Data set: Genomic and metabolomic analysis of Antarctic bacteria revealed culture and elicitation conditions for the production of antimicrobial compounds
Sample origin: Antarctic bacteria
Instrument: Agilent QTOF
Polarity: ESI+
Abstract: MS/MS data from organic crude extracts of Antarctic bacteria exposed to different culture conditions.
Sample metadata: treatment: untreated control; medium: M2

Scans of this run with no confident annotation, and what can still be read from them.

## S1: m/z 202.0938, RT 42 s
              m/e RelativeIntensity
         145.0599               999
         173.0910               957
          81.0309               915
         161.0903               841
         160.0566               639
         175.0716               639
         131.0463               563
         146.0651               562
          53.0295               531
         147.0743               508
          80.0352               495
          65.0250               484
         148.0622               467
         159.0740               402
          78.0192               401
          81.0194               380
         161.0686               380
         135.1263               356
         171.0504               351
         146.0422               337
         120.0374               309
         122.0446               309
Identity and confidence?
Neutral losses: CH5N to 171.0504, 3 H2O to 148.0622. Small ions: 161.0903 C6H13N2O3+, 147.0743 C5H11N2O3+.

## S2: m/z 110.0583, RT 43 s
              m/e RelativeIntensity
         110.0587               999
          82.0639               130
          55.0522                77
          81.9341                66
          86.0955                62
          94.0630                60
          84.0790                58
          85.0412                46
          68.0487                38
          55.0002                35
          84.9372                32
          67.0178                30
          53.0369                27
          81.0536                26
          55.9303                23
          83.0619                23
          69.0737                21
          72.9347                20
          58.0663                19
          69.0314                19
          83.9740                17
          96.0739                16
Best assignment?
Neutral losses: CO to 82.0639, C2H2O to 68.0487. Small ions: 58.0663 C3H8N+.

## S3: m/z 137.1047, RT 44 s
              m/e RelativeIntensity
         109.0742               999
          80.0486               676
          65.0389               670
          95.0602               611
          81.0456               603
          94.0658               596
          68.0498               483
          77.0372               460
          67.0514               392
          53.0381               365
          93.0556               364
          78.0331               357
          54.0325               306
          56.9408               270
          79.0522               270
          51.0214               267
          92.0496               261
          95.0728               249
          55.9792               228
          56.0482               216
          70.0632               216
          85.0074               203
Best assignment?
Neutral losses: C2H4 to 109.0742. Small ions: 56.0482 C3H6N+, 54.0325 C3H4N+.

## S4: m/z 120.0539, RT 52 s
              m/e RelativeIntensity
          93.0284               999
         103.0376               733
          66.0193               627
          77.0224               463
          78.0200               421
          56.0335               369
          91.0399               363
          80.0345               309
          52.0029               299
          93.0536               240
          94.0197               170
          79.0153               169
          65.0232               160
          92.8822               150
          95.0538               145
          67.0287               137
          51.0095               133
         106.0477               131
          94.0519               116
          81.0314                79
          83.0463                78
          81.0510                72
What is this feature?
The ion is C6H6N3+. This scan alone may not settle the call.

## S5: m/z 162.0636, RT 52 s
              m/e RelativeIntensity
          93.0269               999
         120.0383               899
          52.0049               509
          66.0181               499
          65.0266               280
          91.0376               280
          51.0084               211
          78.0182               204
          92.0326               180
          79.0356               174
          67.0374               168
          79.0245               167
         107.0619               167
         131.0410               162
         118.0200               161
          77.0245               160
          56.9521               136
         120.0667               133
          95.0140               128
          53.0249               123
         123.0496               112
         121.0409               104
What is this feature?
Small ions: 91.0376 C3H7O3+.

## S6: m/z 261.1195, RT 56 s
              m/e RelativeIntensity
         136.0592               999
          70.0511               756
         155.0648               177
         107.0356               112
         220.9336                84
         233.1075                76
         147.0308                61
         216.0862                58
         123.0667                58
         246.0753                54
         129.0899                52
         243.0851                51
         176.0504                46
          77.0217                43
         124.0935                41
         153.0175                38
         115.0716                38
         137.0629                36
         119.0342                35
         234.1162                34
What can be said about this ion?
Tentative composition C14H17N2O3+. This scan alone may not settle the call.

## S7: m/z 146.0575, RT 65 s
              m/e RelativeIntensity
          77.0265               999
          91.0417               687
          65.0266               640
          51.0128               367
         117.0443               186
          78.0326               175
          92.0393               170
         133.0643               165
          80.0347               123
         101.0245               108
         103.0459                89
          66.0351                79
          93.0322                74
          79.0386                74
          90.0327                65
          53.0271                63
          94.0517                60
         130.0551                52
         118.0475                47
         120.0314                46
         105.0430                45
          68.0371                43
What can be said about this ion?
C7H9NNaO+; most likely C7H9NO as [M+Na]+. No structure assigned. This scan alone may not settle the call.
Fragment ions: 66.0351: C4H4N+ loss of C3H5NaO

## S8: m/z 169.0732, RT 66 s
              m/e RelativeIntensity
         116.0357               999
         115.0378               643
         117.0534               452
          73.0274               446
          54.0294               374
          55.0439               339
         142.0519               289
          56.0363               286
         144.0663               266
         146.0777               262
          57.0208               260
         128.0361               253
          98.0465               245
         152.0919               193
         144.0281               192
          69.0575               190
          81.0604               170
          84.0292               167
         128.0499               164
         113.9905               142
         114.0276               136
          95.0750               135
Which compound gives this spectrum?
Tentative composition C9H10N2Na+. Another ion of the same compound would help confirm this.
